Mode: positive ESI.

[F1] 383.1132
143.002 85
151.025 120 C4H7O6+
152.946 81
155.023 86
158.993 93 C5H3O6+
172.054 93
176.973 121
196.957 101 C3HO10+ loss of C9H23NaO2
203.052 999 C6H12NaO6+ loss of C6H12O6
204.056 191
205.043 121
205.066 86 C6H14NaO6+ loss of C6H10O6
221.070 95
225.041 105 C10H9O6+ loss of C2H15NaO6
234.992 91 C3H7O12+ loss of C9H17Na
241.978 134
242.043 121
245.133 81
246.028 80
251.020 90
259.959 86
261.054 95
278.056 98
280.914 98
287.828 118
288.953 108
292.016 116
295.102 90
314.964 91
320.976 96
322.022 96
328.973 88
331.222 103
339.020 113
340.975 80
371.035 91
Tentative composition C12H24NaO12+. This scan alone may not settle the call. Observed at 18 s.

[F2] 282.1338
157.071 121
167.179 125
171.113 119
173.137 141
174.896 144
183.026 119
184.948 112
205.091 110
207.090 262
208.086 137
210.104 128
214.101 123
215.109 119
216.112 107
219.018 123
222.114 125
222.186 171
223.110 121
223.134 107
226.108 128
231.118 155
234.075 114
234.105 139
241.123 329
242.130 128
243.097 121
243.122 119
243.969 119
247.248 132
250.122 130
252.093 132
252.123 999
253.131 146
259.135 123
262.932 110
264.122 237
Losses from the precursor: H2O to 264.122, CH2O to 252.123. No formula scored well. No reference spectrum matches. Observed at 694 s.

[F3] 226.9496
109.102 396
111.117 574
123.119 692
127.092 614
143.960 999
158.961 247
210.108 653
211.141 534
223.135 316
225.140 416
No formula scored well. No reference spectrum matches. Observed at 788 s.

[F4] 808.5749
125.001 158 C2H6O4P+
141.133 113
146.983 999 C4H4O4P+
147.987 141
149.065 115
158.958 191
184.073 832
185.080 147 C9H13O4+
226.932 150
226.953 117
227.962 130
243.942 130
244.978 113
270.990 117
356.923 121
360.210 115
380.309 130
405.967 113
455.207 145 C19H36O10P+
506.364 119
534.916 117
557.534 115
563.541 150 C37H71O3+
564.521 115
603.547 292 C36H76O4P+
609.584 130 C39H77O4+ loss of C3H6NO7P
625.520 232
660.597 145
684.497 139
739.488 143
741.980 132
746.497 119 C39H73NO10P+ loss of C3H10O
763.801 115
765.551 139
806.523 167
806.575 130
Tentative composition C42H83NO11P+. Observed at 790 s.
Ranked candidates for C42H82NO11P [M+H]+: CCCCCCCCCCCCCCCC(=O)OCC(COP(=O)([O-])OCC[N+](C)(C)C)OC(=O)CCCCCCCC1OOC(CCCCCCCC)O1: 0.44 | none of these: 0.56

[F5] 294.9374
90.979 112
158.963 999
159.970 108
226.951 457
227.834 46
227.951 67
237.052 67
Reads as inorganic or metal-containing ion. Observed at 872 s.

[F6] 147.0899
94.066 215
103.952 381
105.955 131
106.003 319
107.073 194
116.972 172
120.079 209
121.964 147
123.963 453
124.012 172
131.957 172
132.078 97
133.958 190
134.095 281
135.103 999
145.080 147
Losses from the precursor: HCN to 120.079. By mass alone: 94.066 C6H8N+. No formula scored well. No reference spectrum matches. Observed at 710 s.

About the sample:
Sample origin: Actinomyces bovis
Instrument: maXis
Sample: material: biofilm extract
Study: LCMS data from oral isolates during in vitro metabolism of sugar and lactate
Keywords: oral bacteria
